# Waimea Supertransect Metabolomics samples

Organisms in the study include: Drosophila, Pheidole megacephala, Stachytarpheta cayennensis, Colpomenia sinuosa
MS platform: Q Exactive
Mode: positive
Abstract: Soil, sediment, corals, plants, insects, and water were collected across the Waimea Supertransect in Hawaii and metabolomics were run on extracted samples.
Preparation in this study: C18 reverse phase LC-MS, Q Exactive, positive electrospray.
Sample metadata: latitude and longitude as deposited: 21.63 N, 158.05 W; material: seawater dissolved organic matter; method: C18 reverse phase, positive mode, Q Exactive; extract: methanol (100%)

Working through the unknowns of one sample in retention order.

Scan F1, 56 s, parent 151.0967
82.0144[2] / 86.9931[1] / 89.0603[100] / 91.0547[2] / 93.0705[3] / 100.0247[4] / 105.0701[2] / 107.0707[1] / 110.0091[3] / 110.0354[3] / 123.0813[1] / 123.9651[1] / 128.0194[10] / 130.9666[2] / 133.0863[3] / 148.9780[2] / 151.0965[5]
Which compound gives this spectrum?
Likely Triethylene glycol, OCCOCCOCCO (C6H14O4, [M+H]+). Class: Organooxygen compounds. (p = 0.71).
Ranked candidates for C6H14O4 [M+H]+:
- Triethylene glycol, OCCOCCOCCO, p=0.71
- not listed, p=0.29
Peaks:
- 151.0965 = C6H15O4+ (precursor)
- 89.0603 = C4H9O2+ from *CCOCCO

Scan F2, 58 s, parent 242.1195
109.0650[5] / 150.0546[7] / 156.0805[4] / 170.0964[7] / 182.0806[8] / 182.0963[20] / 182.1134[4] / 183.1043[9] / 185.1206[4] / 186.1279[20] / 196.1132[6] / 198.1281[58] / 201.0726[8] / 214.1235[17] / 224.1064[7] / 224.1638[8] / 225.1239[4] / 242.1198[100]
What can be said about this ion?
C15H16NO2+; most likely C15H15NO2 as [M+H]+. No structure assigned. (p = 0.78).
Peaks:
- 242.1198 = C15H16NO2+ (precursor)
- 214.1235 = C14H16NO+ loss of CO
- 198.1281 = C14H16N+ loss of CO2
- 196.1132 = C14H14N+ loss of CH2O2
- 186.1279 = C13H16N+ loss of C2O2
- 183.1043 = C13H13N+•
- 182.0963 = C13H12N+ loss of C2H4O2
- 170.0964 = C12H12N+ loss of C3H4O2
- 156.0805 = C11H10N+ loss of C4H6O2
- 109.0650 = C7H9O+

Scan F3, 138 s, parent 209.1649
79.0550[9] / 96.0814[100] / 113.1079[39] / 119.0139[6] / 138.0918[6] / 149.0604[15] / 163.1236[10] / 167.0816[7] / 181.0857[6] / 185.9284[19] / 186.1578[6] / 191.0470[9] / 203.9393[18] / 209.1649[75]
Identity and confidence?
Ion formula probably C12H21N2O+. (p = 0.83).
Ranked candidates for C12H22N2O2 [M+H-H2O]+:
- 1,8-diazacyclotetradeca-7,14-diene-7,14-diol, OC1=NCCCCCC(O)=NCCCCC1, p=0.19
- not listed, p=0.81
Peaks:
- 209.1649 = C12H21N2O+ (precursor)
- 163.1236 = C10H15N2+ loss of C2H6O
- 138.0918 = C8H12NO+ loss of C4H9N
- 113.1079 = C6H13N2+ loss of C6H8O
- 96.0814 = C6H10N+
- 79.0550 = C6H7+

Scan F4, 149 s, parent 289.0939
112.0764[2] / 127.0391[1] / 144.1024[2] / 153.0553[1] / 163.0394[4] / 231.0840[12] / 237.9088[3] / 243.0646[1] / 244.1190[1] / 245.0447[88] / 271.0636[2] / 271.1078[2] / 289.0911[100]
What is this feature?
Candidate ion formulas, none certain: C11H18N2O5P+ (67% of fragment height); C13H13N4O4+ (60% of fragment height).

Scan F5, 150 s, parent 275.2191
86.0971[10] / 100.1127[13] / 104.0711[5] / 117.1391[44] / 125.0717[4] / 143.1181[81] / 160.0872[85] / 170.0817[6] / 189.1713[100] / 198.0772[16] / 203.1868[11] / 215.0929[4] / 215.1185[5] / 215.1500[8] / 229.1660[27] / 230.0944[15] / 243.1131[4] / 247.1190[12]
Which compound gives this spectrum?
No annotation.

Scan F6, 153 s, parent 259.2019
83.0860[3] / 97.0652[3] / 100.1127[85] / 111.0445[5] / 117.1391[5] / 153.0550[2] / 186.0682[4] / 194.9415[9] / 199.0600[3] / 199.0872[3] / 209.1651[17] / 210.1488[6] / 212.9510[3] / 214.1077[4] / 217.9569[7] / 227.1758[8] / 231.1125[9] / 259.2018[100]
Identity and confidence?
[M+H]+ of C13H26N2O3; a weak lead is 7-(6-aminohexylamino)-7-oxoheptanoic acid, NCCCCCCNC(=O)CCCCCC(=O)O or something close to it. Class: Fatty Acyls. (p = 0.52).
Ranked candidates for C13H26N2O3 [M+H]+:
- 7-(6-aminohexylamino)-7-oxoheptanoic acid, NCCCCCCNC(=O)CCCCCC(=O)O, p=0.35
- methyl 6-(6-aminohexylamino)-6-oxohexanoate, COC(=O)CCCCC(=O)NCCCCCCN, p=0.12
- not listed, p=0.53
Peaks:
- 259.2018 = C13H27N2O3+ (precursor)
- 227.1758 = C12H23N2O2+ loss of CH4O
- 210.1488 = C12H20NO2+ loss of CH7NO
- 209.1651 = C12H21N2O+ loss of CH6O2
- 117.1391 = C6H17N2+
- 111.0445 = C6H7O2+
- 100.1127 = C6H14N+

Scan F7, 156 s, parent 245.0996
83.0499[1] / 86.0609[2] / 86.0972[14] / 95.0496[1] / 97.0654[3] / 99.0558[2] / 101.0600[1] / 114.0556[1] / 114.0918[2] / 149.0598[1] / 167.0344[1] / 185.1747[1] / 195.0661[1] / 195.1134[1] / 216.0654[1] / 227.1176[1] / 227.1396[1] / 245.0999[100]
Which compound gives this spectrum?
Small ions: 114.0918 C6H12NO+, 114.0556 C5H8NO2+, 99.0558 C4H7N2O+, 95.0496 C6H7O+, 86.0972 C5H12N+, 83.0499 C5H7O+. Often a marker: 86.0972 (leucine or isoleucine immonium); isomers are possible. Candidate ion formulas, none certain: C7H13N6O4+ (62% of fragment height).

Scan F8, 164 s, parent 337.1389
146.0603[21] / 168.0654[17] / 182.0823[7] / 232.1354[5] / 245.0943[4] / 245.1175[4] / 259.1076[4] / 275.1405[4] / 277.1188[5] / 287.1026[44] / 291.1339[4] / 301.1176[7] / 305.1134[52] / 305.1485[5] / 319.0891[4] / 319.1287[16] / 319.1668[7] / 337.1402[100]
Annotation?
C16H21N2O6+; most likely C16H20N2O6 as [M+H]+. No structure assigned. (p = 0.79).
Peaks:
- 337.1402 = C16H21N2O6+ (precursor)
- 319.1287 = C16H19N2O5+ loss of H2O
- 305.1134 = C15H17N2O5+ loss of CH4O
- 291.1339 = C15H19N2O4+ loss of CH2O2
- 287.1026 = C15H15N2O4+ loss of CH6O2
- 277.1188 = C14H17N2O4+ loss of C2H4O2
- 275.1405 = C15H19N2O3+ loss of CH2O3
- 259.1076 = C14H15N2O3+ loss of C2H6O3
- 245.1175 = C15H17O3+ loss of CH4N2O3
- 245.0943 = C13H13N2O3+ loss of C3H8O3
- 182.0823 = C9H12NO3+
- 168.0654 = C8H10NO3+
- 146.0603 = C9H8NO+

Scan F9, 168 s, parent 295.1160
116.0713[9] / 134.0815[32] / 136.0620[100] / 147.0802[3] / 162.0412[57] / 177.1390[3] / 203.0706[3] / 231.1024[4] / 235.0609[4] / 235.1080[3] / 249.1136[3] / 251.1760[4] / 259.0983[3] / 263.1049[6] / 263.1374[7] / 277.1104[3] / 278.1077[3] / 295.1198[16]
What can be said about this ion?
C11H15N6O4+; most likely C11H14N6O4 as [M+H]+. No structure assigned. This scan alone may not settle the call. (p = 0.78).
Peaks:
- 162.0412 = C6H4N5O+
- 136.0620 = C5H6N5+
- 134.0815 = C5H12NO3+
- 116.0713 = C5H10NO2+

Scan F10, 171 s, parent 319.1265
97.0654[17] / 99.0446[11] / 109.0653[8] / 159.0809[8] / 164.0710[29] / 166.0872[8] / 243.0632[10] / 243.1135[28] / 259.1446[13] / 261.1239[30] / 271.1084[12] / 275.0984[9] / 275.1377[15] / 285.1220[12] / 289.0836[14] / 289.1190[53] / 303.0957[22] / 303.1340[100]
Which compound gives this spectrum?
Ion formula probably C14H20N2NaO5+.

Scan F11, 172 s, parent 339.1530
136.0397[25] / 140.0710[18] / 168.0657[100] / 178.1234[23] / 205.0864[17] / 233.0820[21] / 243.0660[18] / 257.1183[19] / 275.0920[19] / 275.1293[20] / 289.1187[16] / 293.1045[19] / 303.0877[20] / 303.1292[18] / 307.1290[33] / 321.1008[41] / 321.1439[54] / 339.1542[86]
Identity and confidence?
Losses from the precursor: H2O to 321.1439, CH4O to 307.1290.

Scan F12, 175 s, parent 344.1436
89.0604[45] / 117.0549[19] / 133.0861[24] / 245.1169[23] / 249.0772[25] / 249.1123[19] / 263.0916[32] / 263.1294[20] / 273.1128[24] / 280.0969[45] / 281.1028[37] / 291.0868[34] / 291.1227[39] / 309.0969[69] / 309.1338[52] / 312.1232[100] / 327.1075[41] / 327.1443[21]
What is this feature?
Small ions: 117.0549 C5H9O3+, 89.0604 C4H9O2+. Often a marker: 89.0604 (polyethylene glycol unit); isomers are possible.

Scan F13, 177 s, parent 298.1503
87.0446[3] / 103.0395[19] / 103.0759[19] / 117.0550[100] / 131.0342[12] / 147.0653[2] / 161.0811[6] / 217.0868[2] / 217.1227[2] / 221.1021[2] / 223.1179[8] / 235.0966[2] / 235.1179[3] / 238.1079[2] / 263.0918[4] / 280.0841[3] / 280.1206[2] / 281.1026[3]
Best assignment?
[M+NH4]+ of C11H20O8; best candidate, uncertain: COC(=O)COCCOCCOCCOCC(=O)O. Class: Carboxylic acids and derivatives. (p = 0.55).
Ranked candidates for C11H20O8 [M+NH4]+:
- COC(=O)COCCOCCOCCOCC(=O)O, p=0.55
- not listed, p=0.45
Peaks:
- 223.1179 = C9H19O6+ loss of C2H5NO2
- 161.0811 = C7H13O4+
- 131.0342 = C5H7O4+
- 117.0550 = C5H9O3+
- 103.0759 = C5H11O2+
- 103.0395 = C4H7O3+

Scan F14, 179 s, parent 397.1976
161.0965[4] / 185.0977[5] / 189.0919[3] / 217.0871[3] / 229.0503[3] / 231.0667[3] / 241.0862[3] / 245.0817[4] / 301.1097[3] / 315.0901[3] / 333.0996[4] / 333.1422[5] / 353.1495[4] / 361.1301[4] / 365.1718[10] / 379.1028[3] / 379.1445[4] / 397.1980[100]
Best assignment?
Ion formula probably C19H29N2O7+. This ion alone may not settle the call. (p = 0.55).
Peaks:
- 397.1980 = C19H29N2O7+ (precursor)
- 365.1718 = C18H25N2O6+ loss of CH4O
- 353.1495 = C17H23NO7+•
- 301.1097 = C17H17O5+ loss of C2H12N2O2
- 217.0871 = C13H13O3+
- 189.0919 = C12H13O2+
- 185.0977 = C13H13O+
- 161.0965 = C11H13O+

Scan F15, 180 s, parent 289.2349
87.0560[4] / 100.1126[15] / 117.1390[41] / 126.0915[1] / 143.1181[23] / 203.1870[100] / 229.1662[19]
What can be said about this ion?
C12H29N6O2+; most likely C12H28N6O2 as [M+H]+. No structure assigned. (p = 0.71).
Ranked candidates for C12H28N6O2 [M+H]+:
- CN(C)NC(=O)NCCCCCCNC(=O)NN(C)C, p=0.42
- NCCNC(=O)NCCCCCCNC(=O)NCCN, p=0.20
- not listed, p=0.38
Peaks:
- 229.1662 = C10H21N4O2+ loss of C2H8N2
- 203.1870 = C9H23N4O+ loss of C3H6N2O
- 143.1181 = C7H15N2O+
- 117.1390 = C6H17N2+
- 100.1126 = C6H14N+

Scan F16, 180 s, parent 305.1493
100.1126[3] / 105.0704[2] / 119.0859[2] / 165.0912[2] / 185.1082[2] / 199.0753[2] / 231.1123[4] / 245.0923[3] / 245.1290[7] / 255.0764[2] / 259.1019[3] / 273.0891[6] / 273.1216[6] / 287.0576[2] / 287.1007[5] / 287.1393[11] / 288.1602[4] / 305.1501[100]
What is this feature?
C16H21N2O4+; most likely C16H20N2O4 as [M+H]+. No structure assigned. This scan alone may not settle the call. (p = 0.79).
Peaks:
- 305.1501 = C16H21N2O4+ (precursor)
- 287.1393 = C16H19N2O3+ loss of H2O
- 245.1290 = C14H17N2O2+ loss of C2H4O2
- 245.0923 = C13H13N2O3+ loss of C3H8O
- 199.0753 = C13H11O2+
- 185.1082 = C12H13N2+
- 165.0912 = C10H13O2+
- 119.0859 = C9H11+
- 105.0704 = C8H9+
- 100.1126 = C6H14N+

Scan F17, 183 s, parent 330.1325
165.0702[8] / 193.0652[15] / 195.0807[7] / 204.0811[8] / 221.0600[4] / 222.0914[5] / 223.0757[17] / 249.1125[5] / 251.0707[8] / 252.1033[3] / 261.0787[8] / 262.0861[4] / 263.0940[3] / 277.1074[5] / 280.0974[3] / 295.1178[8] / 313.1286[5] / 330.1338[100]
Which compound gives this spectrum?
C18H20NO5+; most likely C18H19NO5 as [M+H]+. No structure assigned. (p = 0.78).
Ranked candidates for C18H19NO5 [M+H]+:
- COC1C=CC23c4cc5c(cc4C(=O)CC2(O)CNC3C1)OCO5, p=0.14
- not listed, p=0.86
Peaks:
- 330.1338 = C18H20NO5+ (precursor)
- 280.0974 = C17H14NO3+ loss of CH6O2
- 277.1074 = C15H17O5+ loss of C3H3N
- 263.0940 = C17H13NO2+•
- 262.0861 = C17H12NO2+ loss of CH8O3
- 261.0787 = C17H11NO2+•
- 252.1033 = C16H14NO2+ loss of C2H6O3
- 251.0707 = C16H11O3+ loss of C2H9NO2
- 249.1125 = C14H17O4+ loss of C4H3NO
- 223.0757 = C15H11O2+
- 222.0914 = C15H12NO+
- 221.0600 = C15H9O2+
- 204.0811 = C15H10N+
- 195.0807 = C14H11O+
- 193.0652 = C14H9O+
- 165.0702 = C13H9+

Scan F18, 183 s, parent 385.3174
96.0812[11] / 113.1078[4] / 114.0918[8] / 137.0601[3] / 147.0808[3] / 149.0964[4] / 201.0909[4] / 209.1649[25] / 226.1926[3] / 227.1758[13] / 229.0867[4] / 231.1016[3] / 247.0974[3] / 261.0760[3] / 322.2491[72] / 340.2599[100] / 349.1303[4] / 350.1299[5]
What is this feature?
Losses from the precursor: C2H7N to 340.2599. Small ions: 114.0918 C6H12NO+, 96.0812 C6H10N+. Candidate ion formulas, none certain: C20H41N4O3+ (80% of fragment height).

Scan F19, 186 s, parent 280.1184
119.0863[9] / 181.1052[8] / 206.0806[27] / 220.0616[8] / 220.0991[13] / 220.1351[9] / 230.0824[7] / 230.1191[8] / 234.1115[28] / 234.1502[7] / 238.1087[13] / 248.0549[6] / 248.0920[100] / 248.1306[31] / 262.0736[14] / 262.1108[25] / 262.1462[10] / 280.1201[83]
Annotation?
Ion formula probably C14H18NO5+.

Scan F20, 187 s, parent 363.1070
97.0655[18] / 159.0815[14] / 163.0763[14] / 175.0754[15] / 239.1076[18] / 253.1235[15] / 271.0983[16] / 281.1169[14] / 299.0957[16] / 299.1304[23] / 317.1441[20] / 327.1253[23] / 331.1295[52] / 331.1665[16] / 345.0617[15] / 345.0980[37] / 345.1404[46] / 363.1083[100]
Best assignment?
Losses from the precursor: H2O to 345.0980. Small ions: 97.0655 C6H9O+.

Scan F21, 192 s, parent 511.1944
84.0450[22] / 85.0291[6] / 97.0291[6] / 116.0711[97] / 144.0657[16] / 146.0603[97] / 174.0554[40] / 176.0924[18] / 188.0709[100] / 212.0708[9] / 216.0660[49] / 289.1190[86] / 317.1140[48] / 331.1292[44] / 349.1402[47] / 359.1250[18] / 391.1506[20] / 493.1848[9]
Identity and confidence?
Small ions: 144.0657 C6H10NO3+, 116.0711 C5H10NO2+, 97.0291 C5H5O2+, 85.0291 C4H5O2+, 84.0450 C4H6NO+. Often a marker: 84.0450 (glutamate or glutamine fragment); isomers are possible. Candidate ion formulas, none certain: C23H31N2O11+ (100% of fragment height).

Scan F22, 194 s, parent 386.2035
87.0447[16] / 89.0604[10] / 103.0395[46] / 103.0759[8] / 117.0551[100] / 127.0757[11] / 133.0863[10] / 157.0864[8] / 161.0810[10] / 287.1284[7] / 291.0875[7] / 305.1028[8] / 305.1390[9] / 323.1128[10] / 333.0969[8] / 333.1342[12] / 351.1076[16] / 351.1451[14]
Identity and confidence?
[M+NH4]+ of C15H28O10; a weak lead is COC(=O)COCCOCCOCCOCCOCCOCC(=O)O or something close to it. (p = 0.51).
Ranked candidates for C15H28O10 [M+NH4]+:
- COC(=O)COCCOCCOCCOCCOCCOCC(=O)O, p=0.25
- not listed, p=0.75
Peaks:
- 161.0810 = C7H13O4+
- 157.0864 = C8H13O3+
- 133.0863 = C6H13O3+
- 127.0757 = C7H11O2+
- 117.0551 = C5H9O3+
- 103.0759 = C5H11O2+
- 103.0395 = C4H7O3+
- 89.0604 = C4H9O2+
- 87.0447 = C4H7O2+

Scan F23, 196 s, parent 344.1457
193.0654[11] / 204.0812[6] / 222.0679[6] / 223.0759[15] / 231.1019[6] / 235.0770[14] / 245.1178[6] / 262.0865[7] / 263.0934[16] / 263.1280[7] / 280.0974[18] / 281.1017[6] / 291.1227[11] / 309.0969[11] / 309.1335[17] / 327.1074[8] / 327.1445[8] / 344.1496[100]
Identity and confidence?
Probably not a sample metabolite as such: calcium adduct ion, CaC14H28N2O3S+. (p = 0.60)

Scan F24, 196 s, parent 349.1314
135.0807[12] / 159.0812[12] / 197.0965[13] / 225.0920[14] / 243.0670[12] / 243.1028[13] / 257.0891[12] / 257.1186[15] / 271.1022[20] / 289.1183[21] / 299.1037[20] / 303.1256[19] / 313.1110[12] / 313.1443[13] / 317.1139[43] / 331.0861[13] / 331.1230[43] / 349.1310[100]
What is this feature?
Probably not a sample metabolite as such: calcium adduct ion, CaC15H23N3O4+. (p = 0.52)

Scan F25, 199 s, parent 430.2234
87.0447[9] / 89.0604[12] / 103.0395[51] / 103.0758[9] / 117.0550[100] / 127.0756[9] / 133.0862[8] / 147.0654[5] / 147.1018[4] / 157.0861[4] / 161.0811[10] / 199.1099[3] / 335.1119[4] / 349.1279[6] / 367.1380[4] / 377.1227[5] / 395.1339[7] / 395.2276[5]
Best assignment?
Candidate ion formulas, none certain: C24H32NO6+ (69% of fragment height). Under C24H32NO6+: fragment formulas: 161.0811 C7H13O4+, 147.0654 C6H11O4+, 127.0756 C7H11O2+, 117.0550 C5H9O3+, 103.0758 C5H11O2+, 103.0395 C4H7O3+, 87.0447 C4H7O2+.
